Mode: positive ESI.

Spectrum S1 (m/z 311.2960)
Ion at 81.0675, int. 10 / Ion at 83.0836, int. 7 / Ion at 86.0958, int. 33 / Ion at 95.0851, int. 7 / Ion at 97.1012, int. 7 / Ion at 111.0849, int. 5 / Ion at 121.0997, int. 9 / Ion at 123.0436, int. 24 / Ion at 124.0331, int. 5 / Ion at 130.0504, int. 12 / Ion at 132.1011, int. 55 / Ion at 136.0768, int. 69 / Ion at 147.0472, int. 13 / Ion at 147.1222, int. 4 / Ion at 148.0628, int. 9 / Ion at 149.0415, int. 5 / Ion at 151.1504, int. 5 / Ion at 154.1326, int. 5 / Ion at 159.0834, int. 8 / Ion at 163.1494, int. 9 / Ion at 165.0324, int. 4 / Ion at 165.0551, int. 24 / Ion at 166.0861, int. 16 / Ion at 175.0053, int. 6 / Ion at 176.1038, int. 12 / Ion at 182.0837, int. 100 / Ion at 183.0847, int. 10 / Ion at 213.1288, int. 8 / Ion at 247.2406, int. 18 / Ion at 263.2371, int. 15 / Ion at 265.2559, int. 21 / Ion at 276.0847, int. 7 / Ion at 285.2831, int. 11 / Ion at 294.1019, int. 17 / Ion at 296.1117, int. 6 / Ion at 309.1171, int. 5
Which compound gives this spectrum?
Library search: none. Formula: undetermined. Mass differences fit C2H6O to 265.2559. Fragments with one fitting formula: 97.1012 C7H13+, 86.0958 C5H12N+. Eluted at 0.5 min.

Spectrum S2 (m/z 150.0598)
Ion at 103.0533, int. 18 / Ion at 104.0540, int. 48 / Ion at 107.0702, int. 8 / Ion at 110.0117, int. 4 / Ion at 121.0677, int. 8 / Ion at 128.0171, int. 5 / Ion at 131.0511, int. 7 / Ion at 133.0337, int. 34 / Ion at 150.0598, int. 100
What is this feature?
Composition C5H12NO2S+; not identified further. This scan alone may not settle the call. Eluted at 0.5 min.

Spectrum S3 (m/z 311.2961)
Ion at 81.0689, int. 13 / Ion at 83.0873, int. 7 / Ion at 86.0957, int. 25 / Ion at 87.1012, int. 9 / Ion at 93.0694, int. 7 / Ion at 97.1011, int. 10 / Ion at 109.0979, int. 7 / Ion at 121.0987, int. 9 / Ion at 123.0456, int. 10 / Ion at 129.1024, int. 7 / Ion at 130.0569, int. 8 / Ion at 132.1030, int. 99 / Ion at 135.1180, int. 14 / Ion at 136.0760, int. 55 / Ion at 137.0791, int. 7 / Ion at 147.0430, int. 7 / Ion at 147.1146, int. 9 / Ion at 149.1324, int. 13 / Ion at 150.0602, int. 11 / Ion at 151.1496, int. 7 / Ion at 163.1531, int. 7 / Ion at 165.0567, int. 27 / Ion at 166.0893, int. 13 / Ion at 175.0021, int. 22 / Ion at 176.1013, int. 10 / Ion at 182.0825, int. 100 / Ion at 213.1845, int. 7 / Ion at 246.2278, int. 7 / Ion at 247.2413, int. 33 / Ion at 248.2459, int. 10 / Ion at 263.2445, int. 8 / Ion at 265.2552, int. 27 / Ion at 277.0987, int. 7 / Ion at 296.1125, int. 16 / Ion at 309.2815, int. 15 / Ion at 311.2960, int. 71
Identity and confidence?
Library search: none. Formula: undetermined. Mass differences fit C2H6O to 265.2552. Fragments with one fitting formula: 151.1496 C11H19+, 97.1011 C7H13+, 86.0957 C5H12N+, 83.0873 C6H11+. Eluted at 0.5 min.

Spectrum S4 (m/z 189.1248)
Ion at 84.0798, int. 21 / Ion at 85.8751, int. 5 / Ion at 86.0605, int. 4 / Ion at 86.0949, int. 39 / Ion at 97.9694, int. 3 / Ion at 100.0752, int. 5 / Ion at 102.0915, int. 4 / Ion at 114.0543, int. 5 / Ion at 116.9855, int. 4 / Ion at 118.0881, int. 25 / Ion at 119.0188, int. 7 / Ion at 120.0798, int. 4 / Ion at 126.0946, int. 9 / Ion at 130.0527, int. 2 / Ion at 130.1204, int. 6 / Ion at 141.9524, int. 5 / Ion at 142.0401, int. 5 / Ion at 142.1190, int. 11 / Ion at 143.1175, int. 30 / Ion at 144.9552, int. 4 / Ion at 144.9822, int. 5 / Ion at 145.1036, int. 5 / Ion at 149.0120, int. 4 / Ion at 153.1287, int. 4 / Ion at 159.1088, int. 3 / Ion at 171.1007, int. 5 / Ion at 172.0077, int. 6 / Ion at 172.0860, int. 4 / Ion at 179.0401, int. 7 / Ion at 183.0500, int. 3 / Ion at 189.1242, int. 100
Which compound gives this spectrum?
C8H17N2O3+; most likely C8H16N2O3 as [M+H]+. No structure assigned. Eluted at 0.4 min.

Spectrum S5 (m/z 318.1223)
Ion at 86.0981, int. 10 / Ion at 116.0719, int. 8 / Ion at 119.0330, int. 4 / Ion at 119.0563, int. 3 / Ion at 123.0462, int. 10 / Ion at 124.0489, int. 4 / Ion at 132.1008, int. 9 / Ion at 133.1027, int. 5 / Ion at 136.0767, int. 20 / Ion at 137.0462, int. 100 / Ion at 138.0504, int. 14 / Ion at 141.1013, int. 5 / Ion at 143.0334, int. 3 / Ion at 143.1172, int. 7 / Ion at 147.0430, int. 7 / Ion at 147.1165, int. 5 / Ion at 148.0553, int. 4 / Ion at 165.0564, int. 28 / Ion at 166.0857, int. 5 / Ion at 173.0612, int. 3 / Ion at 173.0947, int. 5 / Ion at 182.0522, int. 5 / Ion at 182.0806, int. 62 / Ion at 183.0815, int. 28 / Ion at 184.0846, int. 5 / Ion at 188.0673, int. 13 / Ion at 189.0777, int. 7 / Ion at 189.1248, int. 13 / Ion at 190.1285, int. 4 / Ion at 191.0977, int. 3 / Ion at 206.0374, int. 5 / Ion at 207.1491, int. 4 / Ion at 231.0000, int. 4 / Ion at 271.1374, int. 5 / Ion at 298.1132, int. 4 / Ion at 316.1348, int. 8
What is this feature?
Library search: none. Formula: undetermined. Fragments with one fitting formula: 116.0719 C5H10NO2+, 86.0981 C5H12N+. Eluted at 0.5 min.

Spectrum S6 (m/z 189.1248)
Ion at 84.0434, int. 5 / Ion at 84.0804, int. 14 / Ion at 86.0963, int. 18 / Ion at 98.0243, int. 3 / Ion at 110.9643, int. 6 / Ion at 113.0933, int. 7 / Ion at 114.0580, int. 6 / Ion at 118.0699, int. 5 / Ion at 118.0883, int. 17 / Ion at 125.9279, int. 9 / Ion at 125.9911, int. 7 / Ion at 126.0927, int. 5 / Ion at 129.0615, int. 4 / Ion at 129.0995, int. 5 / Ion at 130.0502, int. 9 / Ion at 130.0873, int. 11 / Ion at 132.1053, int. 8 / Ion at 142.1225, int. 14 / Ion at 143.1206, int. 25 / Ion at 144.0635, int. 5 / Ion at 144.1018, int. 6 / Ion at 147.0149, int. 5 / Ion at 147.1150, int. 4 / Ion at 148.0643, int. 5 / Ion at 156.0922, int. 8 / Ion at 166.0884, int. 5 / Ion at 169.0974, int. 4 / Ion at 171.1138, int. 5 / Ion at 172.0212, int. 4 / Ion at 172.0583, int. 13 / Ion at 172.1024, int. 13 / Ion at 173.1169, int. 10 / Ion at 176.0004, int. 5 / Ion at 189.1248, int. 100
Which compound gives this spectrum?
C8H17N2O3+; most likely C8H16N2O3 as [M+H]+. No structure assigned. Eluted at 0.4 min.

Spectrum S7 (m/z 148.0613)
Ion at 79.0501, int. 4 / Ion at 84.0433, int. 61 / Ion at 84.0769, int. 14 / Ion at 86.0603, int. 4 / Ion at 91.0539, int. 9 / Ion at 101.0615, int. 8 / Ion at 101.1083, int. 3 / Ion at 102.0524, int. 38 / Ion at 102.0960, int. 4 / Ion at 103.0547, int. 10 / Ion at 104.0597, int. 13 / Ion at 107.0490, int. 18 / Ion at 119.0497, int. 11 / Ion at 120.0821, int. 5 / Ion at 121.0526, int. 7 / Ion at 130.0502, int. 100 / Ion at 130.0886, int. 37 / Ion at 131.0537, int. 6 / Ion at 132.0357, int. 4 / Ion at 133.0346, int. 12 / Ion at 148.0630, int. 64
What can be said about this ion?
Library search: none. Formula: undetermined. Mass differences fit H2O to 130.0502. Fragments with one fitting formula: 101.0615 C5H9O2+. Eluted at 0.5 min.

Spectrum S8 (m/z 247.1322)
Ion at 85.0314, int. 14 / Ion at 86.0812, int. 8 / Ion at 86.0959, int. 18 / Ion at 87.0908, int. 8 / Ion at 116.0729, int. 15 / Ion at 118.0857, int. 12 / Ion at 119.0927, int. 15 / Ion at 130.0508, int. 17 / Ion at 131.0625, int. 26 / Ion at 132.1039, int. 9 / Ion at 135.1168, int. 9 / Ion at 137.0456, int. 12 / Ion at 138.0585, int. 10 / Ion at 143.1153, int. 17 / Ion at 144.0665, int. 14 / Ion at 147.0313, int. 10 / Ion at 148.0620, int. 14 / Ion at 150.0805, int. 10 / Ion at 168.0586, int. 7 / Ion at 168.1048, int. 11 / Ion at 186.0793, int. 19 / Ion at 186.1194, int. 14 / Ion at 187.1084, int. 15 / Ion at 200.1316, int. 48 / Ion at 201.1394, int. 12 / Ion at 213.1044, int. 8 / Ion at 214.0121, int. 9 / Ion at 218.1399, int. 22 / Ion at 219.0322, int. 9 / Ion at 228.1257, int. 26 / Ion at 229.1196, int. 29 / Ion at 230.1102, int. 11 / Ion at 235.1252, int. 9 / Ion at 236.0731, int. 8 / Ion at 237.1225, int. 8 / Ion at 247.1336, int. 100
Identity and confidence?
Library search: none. Formula: undetermined. Fragments with one fitting formula: 87.0908 C4H11N2+, 86.0959 C5H12N+. Eluted at 0.5 min.

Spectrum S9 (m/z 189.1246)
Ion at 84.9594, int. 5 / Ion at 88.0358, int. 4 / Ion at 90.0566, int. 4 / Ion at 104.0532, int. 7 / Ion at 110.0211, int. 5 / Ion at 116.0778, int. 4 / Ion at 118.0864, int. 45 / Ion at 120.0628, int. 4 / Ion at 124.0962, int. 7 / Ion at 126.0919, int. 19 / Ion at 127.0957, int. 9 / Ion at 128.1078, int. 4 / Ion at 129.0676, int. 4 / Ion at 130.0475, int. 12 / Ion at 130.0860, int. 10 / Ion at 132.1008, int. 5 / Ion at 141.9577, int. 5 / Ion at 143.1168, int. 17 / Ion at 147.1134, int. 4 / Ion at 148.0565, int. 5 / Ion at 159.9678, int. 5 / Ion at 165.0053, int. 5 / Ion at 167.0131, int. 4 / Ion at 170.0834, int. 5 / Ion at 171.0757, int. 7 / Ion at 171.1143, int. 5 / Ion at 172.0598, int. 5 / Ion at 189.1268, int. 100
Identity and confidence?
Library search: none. Ranked ion formulas (unconfirmed): C8H17N2O3+ (score 0.75, explains 40%). Top candidate: [M+H]+ of C8H16N2O3. If C8H17N2O3+: fragment formulas: 171.1143 C8H15N2O2+, 147.1134 C6H15N2O2+, 143.1168 C7H15N2O+, 132.1008 C6H14NO2+, 130.0860 C6H12NO2+, 129.0676 C5H9N2O2+, 128.1078 C7H14NO+, 126.0919 C7H12NO+, 118.0864 C5H12NO2+, 90.0566 C3H8NO2+. Mass differences fit H2O to 171.1143. Eluted at 0.4 min.

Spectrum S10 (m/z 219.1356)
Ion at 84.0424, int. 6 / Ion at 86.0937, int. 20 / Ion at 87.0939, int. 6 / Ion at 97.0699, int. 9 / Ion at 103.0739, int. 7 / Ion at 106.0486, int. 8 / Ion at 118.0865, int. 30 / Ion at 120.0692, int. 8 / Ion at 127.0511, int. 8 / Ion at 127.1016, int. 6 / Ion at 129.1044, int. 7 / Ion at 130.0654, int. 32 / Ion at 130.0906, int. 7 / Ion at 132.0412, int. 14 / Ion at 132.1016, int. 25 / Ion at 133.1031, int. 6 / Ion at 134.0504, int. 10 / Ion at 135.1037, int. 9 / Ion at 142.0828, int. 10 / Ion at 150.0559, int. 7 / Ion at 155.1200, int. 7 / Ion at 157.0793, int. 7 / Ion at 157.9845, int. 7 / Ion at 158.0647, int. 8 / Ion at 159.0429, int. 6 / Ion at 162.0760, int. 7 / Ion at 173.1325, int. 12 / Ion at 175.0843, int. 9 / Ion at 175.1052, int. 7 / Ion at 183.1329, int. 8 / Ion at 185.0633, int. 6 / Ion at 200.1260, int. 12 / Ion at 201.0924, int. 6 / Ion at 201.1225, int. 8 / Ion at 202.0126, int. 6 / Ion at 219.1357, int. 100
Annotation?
Composition C9H19N2O4+; not identified further. This scan alone may not settle the call. Eluted at 0.5 min.

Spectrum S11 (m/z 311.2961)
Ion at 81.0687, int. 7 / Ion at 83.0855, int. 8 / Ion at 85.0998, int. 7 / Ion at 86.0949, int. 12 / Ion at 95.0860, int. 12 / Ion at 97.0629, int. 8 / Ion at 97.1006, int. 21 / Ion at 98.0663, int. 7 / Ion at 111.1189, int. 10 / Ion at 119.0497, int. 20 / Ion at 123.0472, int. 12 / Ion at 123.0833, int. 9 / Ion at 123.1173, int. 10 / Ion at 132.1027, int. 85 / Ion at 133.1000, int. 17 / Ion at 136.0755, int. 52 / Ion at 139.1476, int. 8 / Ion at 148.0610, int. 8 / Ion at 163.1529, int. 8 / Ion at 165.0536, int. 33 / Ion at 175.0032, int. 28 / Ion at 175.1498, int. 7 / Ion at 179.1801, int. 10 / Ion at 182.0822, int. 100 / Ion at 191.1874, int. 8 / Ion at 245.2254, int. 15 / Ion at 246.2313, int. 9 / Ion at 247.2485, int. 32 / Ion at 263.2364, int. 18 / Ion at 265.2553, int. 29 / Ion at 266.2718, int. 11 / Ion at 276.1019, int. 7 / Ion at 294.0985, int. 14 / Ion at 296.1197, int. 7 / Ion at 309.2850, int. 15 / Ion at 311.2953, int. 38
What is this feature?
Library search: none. Formula: undetermined. Mass differences fit C2H6O to 265.2553. Fragments with one fitting formula: 139.1476 C10H19+, 123.1173 C9H15+, 97.1006 C7H13+, 95.0860 C7H11+, 85.0998 C6H13+, 83.0855 C6H11+. Eluted at 0.5 min.

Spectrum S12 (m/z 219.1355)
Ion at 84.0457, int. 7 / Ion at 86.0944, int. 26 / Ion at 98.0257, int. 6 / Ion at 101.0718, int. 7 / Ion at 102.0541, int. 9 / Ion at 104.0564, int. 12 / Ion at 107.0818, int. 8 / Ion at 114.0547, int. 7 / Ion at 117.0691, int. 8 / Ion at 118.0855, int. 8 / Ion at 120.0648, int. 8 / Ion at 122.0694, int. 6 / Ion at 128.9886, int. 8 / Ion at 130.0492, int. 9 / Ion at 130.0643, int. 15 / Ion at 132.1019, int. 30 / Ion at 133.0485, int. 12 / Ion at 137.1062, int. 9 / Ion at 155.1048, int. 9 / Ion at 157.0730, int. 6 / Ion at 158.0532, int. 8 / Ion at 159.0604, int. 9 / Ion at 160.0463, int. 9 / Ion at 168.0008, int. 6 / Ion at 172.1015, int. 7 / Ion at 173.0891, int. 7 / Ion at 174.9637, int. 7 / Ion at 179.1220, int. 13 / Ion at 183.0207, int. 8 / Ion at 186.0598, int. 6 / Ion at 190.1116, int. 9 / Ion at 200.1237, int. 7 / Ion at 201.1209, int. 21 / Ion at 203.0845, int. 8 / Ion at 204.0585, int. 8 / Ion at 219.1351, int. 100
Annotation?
Composition C9H19N2O4+; not identified further. This scan alone may not settle the call. Eluted at 0.5 min.

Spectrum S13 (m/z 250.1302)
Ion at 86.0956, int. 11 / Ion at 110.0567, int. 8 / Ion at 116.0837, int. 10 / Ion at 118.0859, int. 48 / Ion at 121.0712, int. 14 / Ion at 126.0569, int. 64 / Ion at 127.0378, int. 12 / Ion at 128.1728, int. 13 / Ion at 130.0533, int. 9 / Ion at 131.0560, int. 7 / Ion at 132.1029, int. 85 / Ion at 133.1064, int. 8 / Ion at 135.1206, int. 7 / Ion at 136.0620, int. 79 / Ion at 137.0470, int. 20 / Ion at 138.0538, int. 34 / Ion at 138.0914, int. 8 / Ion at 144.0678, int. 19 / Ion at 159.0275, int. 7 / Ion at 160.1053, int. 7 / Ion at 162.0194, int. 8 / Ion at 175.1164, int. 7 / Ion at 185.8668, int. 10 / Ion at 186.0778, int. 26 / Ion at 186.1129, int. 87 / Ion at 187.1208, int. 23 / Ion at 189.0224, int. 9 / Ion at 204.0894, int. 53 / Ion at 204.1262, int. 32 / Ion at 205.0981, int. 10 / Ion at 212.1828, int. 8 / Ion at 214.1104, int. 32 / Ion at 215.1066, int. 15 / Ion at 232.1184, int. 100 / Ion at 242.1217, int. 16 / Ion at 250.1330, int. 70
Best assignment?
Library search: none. Ranked ion formulas (unconfirmed): C10H20NO6+ (score 0.44, explains 61%). Mass differences fit H2O to 232.1184, CH2O2 to 204.1262, C2H6O to 204.0894, CH2O2 + H2O to 186.1129. Fragments with one fitting formula: 118.0859 C5H12NO2+, 86.0956 C5H12N+. Eluted at 0.4 min.

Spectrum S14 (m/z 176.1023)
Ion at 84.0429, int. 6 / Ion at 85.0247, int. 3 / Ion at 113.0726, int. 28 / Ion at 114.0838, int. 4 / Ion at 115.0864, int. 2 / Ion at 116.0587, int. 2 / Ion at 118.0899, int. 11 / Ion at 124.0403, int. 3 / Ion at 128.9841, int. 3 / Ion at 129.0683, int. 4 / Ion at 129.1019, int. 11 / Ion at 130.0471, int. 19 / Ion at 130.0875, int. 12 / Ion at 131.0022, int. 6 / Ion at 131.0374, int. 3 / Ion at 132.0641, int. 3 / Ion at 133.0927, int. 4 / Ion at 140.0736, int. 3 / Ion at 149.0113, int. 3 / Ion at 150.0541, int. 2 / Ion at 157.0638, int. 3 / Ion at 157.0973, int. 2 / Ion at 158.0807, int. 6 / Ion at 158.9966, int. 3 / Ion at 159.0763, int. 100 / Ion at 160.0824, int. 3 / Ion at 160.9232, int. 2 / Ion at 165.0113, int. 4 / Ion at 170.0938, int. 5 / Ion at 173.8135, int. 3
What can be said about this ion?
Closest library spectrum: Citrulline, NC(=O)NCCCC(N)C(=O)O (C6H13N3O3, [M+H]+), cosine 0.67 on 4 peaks; too weak to name it. Ranked ion formulas (unconfirmed): C6H14N3O3+ (score 0.80, explains 38%). Top candidate: [M+H]+ of C6H13N3O3. If C6H14N3O3+: main product ions: 159.0763 C6H11N2O3+, 113.0726 C5H9N2O+. Mass differences fit NH3 to 159.0763. Eluted at 0.4 min.

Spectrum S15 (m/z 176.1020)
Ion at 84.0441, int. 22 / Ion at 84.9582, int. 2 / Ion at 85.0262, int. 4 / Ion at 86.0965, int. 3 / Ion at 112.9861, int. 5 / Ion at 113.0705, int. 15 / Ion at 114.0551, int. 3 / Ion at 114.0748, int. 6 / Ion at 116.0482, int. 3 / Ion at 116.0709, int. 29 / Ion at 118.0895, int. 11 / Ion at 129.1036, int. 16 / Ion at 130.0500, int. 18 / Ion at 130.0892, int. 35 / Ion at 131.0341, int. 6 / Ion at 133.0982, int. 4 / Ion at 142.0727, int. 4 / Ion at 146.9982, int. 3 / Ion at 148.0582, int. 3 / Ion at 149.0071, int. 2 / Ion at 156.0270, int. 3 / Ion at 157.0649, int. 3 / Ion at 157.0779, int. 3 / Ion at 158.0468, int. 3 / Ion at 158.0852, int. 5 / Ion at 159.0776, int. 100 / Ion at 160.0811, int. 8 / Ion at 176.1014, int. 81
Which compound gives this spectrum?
C6H14N3O3+; most likely C6H13N3O3 as [M+H]+. No structure assigned. This scan alone may not settle the call. (p = 0.80). Eluted at 0.4 min.
Structure candidates for C6H13N3O3 [M+H]+, most likely first: Citrulline, NC(=O)NCCCC(N)C(=O)O 0.29 | ethyl 3-(hydrazinecarbonylamino)propanoate, CCOC(=O)CCNC(=O)NN 0.06 | not listed 0.65
Peaks: m/z 176.1014 precursor | m/z 159.0776 C6H11N2O3+ (NH3 lost) | m/z 130.0500 C5H8NO3+ (CH6N2 lost) | m/z 116.0709 C5H10NO2+ (CH4N2O lost) | m/z 113.0705 C5H9N2O+ (CH5NO2 lost) | m/z 84.0441 C4H6NO+ (C2H8N2O2 lost)

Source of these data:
Organism or sample type: Mus musculus
Acquired on: maXis
Preparation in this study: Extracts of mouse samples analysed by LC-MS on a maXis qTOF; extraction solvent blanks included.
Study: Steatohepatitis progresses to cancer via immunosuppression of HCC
